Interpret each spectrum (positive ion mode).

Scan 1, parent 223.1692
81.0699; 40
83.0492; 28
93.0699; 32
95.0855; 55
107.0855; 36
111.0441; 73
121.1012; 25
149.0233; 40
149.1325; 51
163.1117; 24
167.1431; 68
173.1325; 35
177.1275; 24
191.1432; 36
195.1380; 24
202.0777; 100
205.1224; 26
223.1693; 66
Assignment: Composition C14H23O2+; not identified further. Observed at 541 s.
Assigned peaks: 81.0699: C6H9+; 83.0492: C5H7O+; 93.0699: C7H9+; 95.0855: C7H11+; 107.0855: C8H11+; 111.0441: C6H7O2+; 121.1012: C9H13+; 149.1325: C11H17+ (C3H6O2 lost); 163.1117: C11H15O+ (C3H8O lost); 167.1431: C11H19O+ (C3H4O lost); 173.1325: C13H17+ (CH6O2 lost); 177.1275: C12H17O+ (C2H6O lost); 191.1432: C13H19O+ (CH4O lost); 195.1380: C12H19O2+ (C2H4 lost); 223.1693: C14H23O2+ (precursor)

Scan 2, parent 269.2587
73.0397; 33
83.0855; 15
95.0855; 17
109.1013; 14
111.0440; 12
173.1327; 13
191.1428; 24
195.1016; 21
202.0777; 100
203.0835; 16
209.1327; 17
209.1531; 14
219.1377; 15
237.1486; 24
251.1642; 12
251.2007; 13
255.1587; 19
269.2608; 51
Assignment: Fragments with one fitting formula: 109.1013 C8H13+, 95.0855 C7H11+, 83.0855 C6H11+, 73.0397 C2H5N2O+. Observed at 542 s.

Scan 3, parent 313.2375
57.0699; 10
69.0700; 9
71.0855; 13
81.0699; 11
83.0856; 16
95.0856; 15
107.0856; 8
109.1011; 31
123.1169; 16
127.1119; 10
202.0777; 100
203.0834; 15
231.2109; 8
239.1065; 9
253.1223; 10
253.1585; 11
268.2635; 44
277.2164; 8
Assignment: Likely formula C18H32O4 ([M+H]+, ion C18H33O4+). Observed at 543 s.

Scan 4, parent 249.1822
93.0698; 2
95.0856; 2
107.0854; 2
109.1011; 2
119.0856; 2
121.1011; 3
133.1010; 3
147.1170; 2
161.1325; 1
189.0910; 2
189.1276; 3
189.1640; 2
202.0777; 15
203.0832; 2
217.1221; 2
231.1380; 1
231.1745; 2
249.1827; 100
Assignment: Composition C14H26NaO2+; not identified further. Another ion of the same compound would help confirm this. Observed at 544 s.

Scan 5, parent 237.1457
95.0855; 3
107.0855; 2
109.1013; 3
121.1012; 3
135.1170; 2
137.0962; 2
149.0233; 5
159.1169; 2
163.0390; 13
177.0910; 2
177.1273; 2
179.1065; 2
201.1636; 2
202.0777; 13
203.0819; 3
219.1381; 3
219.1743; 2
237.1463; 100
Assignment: Composition C12H22NaO3+; not identified further. Another ion of the same compound would help confirm this. Observed at 546 s.

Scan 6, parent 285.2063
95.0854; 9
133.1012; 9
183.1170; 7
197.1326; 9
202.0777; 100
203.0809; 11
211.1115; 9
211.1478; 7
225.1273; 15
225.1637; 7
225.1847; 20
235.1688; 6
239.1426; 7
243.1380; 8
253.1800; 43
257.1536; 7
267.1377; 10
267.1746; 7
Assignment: Likely formula C16H28O4 ([M+H]+, ion C16H29O4+). Observed at 546 s.

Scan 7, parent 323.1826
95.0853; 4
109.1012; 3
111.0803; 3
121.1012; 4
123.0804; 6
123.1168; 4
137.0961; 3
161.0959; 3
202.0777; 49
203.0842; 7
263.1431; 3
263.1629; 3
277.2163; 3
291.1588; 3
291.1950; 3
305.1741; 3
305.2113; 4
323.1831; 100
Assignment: Tentative composition C16H28NaO5+. Another ion of the same compound would help confirm this. Observed at 546 s.

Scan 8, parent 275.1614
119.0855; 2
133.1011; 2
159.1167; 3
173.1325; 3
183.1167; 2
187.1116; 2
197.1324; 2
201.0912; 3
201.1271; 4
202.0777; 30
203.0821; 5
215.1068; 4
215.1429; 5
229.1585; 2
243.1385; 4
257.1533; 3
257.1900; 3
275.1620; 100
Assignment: Composition C15H24NaO3+; not identified further. Another ion of the same compound would help confirm this. Observed at 548 s.

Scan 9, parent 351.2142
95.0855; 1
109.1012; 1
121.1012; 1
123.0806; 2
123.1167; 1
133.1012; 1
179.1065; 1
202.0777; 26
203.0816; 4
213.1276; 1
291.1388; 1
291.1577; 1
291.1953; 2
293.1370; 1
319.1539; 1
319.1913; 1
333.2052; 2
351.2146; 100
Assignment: Tentative composition C18H32NaO5+. Observed at 548 s.

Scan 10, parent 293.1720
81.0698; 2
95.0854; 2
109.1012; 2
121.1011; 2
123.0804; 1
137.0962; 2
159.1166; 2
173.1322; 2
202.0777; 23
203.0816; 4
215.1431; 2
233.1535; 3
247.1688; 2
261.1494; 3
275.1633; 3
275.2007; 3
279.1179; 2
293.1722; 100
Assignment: Composition C15H26NaO4+; not identified further. Another ion of the same compound would help confirm this. Observed at 548 s.

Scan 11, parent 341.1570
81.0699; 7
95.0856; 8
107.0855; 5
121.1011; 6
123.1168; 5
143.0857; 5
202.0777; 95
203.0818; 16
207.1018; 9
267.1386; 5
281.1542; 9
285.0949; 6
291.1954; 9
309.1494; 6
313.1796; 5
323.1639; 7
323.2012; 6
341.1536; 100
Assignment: Fragments with one fitting formula: 143.0857 C11H11+, 123.1168 C9H15+, 121.1011 C9H13+, 107.0855 C8H11+, 95.0856 C7H11+, 81.0699 C6H9+. Observed at 549 s.

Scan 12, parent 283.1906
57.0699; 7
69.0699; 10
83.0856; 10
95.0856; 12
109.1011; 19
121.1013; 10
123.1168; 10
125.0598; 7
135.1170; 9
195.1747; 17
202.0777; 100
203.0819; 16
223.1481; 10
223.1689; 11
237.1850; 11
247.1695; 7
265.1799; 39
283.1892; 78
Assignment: Likely formula C16H26O4 ([M+H]+, ion C16H27O4+). Observed at 549 s.
Assigned peaks: 57.0699: C4H9+; 69.0699: C5H9+; 83.0856: C6H11+; 95.0856: C7H11+; 109.1011: C8H13+; 121.1013: C9H13+; 123.1168: C9H15+; 125.0598: C7H9O2+; 135.1170: C10H15+; 195.1747: C13H23O+ (C3H4O3 lost); 223.1689: C14H23O2+ (C2H4O2 lost); 237.1850: C15H25O2+ (CH2O2 lost); 247.1695: C16H23O2+ (2 H2O lost); 265.1799: C16H25O3+ (H2O lost); 283.1892: C16H27O4+ (precursor)

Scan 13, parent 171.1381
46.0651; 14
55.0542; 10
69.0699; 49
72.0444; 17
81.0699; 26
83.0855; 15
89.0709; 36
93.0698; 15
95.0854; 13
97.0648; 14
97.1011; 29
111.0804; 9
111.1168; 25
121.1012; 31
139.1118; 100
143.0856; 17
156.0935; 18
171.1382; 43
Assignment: A weak lead: FA 9:1 methyl ester, C10H18O2, [M+H]+. Observed at 551 s.
Assigned peaks: 55.0542: C4H7+; 69.0699: C5H9+; 81.0699: C6H9+ (C4H10O2 lost); 83.0855: C6H11+ (C4H8O2 lost); 93.0698: C7H9+ (C3H10O2 lost); 95.0854: C7H11+ (C3H8O2 lost); 97.0648: C6H9O+ (C4H10O lost); 97.1011: C7H13+ (C3H6O2 lost); 111.0804: C7H11O+ (C3H8O lost); 111.1168: C8H15+ (C2H4O2 lost); 121.1012: C9H13+ (CH6O2 lost); 139.1118: C9H15O+ (CH4O lost); 171.1382: C10H19O2+ (precursor)

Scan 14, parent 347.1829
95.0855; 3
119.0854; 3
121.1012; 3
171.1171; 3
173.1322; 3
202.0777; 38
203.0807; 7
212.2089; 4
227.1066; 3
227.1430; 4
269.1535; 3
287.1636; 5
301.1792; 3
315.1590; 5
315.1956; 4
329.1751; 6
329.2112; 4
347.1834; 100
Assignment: Composition C18H28NaO5+; not identified further. Another ion of the same compound would help confirm this. Observed at 554 s.

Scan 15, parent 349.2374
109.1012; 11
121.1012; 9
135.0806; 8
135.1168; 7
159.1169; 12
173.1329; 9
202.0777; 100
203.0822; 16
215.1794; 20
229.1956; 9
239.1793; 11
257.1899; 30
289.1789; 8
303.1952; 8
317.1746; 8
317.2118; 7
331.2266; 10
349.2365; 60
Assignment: Likely formula C21H32O4 ([M+H]+, ion C21H33O4+). Observed at 556 s.

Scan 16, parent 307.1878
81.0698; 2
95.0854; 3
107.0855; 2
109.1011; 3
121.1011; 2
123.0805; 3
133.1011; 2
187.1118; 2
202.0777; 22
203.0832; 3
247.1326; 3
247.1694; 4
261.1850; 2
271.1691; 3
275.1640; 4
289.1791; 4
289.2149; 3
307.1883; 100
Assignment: Tentative composition C16H28NaO4+. Another ion of the same compound would help confirm this. Observed at 557 s.

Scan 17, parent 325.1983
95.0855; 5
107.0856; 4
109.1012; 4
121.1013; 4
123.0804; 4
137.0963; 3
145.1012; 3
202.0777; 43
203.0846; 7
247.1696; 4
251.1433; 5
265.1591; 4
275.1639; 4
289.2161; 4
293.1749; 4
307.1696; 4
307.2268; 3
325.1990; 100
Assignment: Tentative composition C16H30NaO5+. Another ion of the same compound would help confirm this. Observed at 557 s.

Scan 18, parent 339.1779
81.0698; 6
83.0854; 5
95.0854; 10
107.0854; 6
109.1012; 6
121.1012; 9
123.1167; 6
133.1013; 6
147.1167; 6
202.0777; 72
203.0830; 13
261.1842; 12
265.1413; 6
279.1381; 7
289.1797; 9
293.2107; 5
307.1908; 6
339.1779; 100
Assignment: Composition C16H28NaO6+; not identified further. Another ion of the same compound would help confirm this. Observed at 558 s.

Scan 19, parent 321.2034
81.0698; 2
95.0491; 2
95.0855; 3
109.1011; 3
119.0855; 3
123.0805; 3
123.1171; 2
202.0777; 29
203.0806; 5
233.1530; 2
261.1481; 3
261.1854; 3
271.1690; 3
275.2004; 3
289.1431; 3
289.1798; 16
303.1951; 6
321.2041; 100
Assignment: Composition C17H30NaO4+; not identified further. Another ion of the same compound would help confirm this. Observed at 559 s.

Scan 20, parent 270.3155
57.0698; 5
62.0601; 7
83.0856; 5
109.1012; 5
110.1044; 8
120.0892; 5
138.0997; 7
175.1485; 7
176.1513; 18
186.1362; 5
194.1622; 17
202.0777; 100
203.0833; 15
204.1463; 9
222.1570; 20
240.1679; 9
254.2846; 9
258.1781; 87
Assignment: Tentative composition C18H40N+. This scan alone may not settle the call. Much of the strong signal is not assigned to this ion. Observed at 563 s.

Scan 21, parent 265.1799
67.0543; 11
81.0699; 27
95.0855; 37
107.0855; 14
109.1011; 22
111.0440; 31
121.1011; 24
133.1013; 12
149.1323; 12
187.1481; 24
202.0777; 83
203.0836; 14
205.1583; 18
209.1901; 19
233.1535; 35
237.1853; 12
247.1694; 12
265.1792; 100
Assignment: Composition C16H25O3+; not identified further. Observed at 564 s.
Assigned peaks: 67.0543: C5H7+; 81.0699: C6H9+; 95.0855: C7H11+; 107.0855: C8H11+; 109.1011: C8H13+; 111.0440: C6H7O2+; 121.1011: C9H13+; 133.1013: C10H13+; 149.1323: C11H17+; 187.1481: C14H19+ (C2H6O3 lost); 205.1583: C14H21O+ (C2H4O2 lost); 209.1901: C14H25O+ (C2O2 lost); 233.1535: C15H21O2+ (CH4O lost); 237.1853: C15H25O2+ (CO lost); 247.1694: C16H23O2+ (H2O lost); 265.1792: C16H25O3+ (precursor)

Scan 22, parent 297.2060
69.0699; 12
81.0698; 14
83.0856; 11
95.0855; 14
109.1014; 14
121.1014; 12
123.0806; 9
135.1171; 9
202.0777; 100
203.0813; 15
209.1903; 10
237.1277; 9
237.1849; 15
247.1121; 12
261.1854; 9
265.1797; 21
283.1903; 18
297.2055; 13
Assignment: Composition C17H29O4+; not identified further. Observed at 564 s.
Assigned peaks: 69.0699: C5H9+; 81.0698: C6H9+; 83.0856: C6H11+; 95.0855: C7H11+; 109.1014: C8H13+; 121.1014: C9H13+; 123.0806: C8H11O+; 135.1171: C10H15+; 209.1903: C14H25O+ (C3H4O3 lost); 237.1849: C15H25O2+ (C2H4O2 lost); 261.1854: C17H25O2+ (2 H2O lost); 265.1797: C16H25O3+ (CH4O lost); 283.1903: C16H27O4+ (CH2 lost); 297.2055: C17H29O4+ (precursor)

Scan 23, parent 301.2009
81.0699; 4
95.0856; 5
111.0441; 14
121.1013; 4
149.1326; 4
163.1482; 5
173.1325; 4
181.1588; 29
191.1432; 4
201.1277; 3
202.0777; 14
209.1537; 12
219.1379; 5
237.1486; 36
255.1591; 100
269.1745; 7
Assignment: Likely formula C16H28O5 ([M+H]+, ion C16H29O5+). Observed at 566 s.
Assigned peaks: 81.0699: C6H9+; 95.0856: C7H11+; 111.0441: C6H7O2+; 163.1482: C12H19+; 173.1325: C13H17+; 181.1588: C12H21O+; 209.1537: C13H21O2+ (C3H8O3 lost); 219.1379: C14H19O2+ (C2H10O3 lost); 237.1486: C14H21O3+ (C2H8O2 lost); 255.1591: C14H23O4+ (C2H6O lost); 269.1745: C15H25O4+ (CH4O lost)

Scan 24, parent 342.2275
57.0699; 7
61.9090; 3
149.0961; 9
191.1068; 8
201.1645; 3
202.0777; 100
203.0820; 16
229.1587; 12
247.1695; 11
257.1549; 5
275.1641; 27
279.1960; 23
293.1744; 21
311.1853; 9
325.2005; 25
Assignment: Likely formula C18H28O5 ([M+NH4]+, ion C18H32NO5+). Observed at 567 s.
Assigned peaks: 57.0699: C4H9+; 149.0961: C10H13O+; 229.1587: C16H21O+; 247.1695: C16H23O2+ (C2H9NO3 lost); 275.1641: C17H23O3+ (CH9NO2 lost); 279.1960: C17H27O3+ (CH5NO2 lost); 293.1744: C17H25O4+ (CH7NO lost); 311.1853: C17H27O5+ (CH5N lost); 325.2005: C18H29O5+ (NH3 lost)

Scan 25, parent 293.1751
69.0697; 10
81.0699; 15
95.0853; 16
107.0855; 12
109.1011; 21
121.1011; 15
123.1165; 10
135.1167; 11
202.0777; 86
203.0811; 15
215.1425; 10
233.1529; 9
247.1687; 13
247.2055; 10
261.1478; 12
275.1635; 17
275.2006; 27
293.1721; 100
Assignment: Mass differences fit H2O to 275.1635, CH4O to 261.1478, CH2O2 to 247.1687, C2H4O2 to 233.1529. Fragments with one fitting formula: 135.1167 C10H15+, 123.1165 C9H15+, 121.1011 C9H13+, 109.1011 C8H13+, 107.0855 C8H11+, 95.0853 C7H11+, 81.0699 C6H9+, 69.0697 C5H9+. Observed at 567 s.

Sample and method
Listed for the study as a whole: Synechococcus, environmental samples
Acquired on: Orbitrap Exploris 480
Study design: An interlaboratory ring trial of LC-MS/MS on dissolved organic matter (DOM) from seawater mixed with a Synechococcus algal extract at defined proportions. The design compares sample mixes of marine DOM and algal extract, with blanks and QC mixes, to test reproducibility across laboratories.
Material: marine DOM extract only
Method: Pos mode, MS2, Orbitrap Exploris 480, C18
Dataset: DOM Interlab Ring Trial LCMS - Lab 26
MassIVE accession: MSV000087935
